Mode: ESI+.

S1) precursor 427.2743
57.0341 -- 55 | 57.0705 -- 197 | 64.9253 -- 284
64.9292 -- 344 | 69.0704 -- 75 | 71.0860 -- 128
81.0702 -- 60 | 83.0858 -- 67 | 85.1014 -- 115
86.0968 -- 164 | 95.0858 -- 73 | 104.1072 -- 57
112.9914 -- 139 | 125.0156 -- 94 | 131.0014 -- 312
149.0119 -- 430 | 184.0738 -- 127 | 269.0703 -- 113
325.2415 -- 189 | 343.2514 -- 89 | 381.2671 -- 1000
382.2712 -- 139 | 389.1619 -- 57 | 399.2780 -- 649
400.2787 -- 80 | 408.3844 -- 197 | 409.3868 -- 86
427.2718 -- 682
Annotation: By mass alone: 104.1072 C5H14NO+, 95.0858 C7H11+, 86.0968 C5H12N+, 85.1014 C6H13+, 83.0858 C6H11+, 81.0702 C6H9+, 71.0860 C5H11+, 69.0704 C5H9+, 57.0705 C4H9+, 57.0341 C3H5O+. No formula scored well. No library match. Eluted at 1521 s.

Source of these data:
Sample origin: Pavona decussata
Instrument: ThermoTM Q-ExactiveTM mass spectrometer
Preparation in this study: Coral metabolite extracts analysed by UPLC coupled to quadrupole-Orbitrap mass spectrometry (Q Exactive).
This injection: material: coral
Title: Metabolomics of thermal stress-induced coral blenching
